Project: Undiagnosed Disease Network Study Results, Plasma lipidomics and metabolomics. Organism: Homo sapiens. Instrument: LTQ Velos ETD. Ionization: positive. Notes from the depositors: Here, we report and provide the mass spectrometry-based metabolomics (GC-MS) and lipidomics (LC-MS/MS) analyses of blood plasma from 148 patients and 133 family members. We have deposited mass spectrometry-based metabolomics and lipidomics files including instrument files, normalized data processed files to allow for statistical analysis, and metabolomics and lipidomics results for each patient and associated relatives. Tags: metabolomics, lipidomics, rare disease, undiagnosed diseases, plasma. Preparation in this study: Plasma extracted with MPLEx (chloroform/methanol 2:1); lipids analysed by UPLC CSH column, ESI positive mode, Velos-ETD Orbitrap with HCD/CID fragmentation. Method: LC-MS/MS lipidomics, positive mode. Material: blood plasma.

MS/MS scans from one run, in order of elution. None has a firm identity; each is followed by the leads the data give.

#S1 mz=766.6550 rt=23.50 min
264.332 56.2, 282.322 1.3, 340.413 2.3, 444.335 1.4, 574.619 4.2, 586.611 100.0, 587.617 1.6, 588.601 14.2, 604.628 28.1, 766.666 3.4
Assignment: Composition C46H88NO7+; not identified further. A better scan would help confirm this.

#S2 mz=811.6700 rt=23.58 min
146.982 10.8 "C2H5NaO4P+", 184.074 5.8, 606.620 3.1, 628.602 63.3, 629.607 3.9, 751.575 1.1, 752.595 100.0 "C42H84NNaO6P+ (C3H9N lost)", 753.602 6.0, 811.668 25.4 "C45H93N2NaO6P+ (precursor)"
Assignment: Likely the lipid SM 40:0;O2 (C45H93N2O6P, [M+Na]+). Confidence 0.77.

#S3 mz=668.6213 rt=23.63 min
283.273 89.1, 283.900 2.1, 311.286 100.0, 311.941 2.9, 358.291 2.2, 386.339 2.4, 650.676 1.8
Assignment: Ion formula probably C41H82NO5+. A better scan would help confirm this. Much of the strong signal is not assigned to this ion.

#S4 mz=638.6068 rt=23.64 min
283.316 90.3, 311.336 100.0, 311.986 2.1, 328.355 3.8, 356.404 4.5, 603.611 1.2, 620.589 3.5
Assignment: Ion formula probably C40H80NO4+. A better scan would help confirm this. Much of the strong signal is not assigned to this ion.

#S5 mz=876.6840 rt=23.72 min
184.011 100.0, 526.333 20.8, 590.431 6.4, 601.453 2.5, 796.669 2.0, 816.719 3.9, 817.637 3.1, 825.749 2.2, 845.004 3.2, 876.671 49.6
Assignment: Ion formula probably C52H95NO7P+. A better scan would help confirm this.

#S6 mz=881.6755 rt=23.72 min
96.081 4.3 "C6H10N+", 104.107 11.1 "C5H14NO+", 166.063 11.3 "C5H13NO3P+", 184.074 51.5 "C5H15NO4P+", 220.074 8.0 "C8H15NO4P+", 279.147 100.0 "C11H24N2O4P+", 280.151 6.4, 640.603 1.8, 764.596 1.8, 881.686 1.8 "C50H94N2O8P+ (precursor)"
Assignment: Ion C50H94N2O8P+, likely [M+NH4]+ of C50H90NO8P; structure open. A better scan would help confirm this. Confidence 0.74.

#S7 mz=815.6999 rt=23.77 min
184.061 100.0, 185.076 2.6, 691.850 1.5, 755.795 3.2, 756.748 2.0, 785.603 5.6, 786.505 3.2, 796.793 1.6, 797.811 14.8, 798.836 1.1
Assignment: Ion formula probably C47H96N2O6P+.

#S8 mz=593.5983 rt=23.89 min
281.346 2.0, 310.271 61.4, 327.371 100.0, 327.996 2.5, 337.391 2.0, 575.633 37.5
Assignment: Ion formula probably C38H77N2O2+. A better scan would help confirm this.
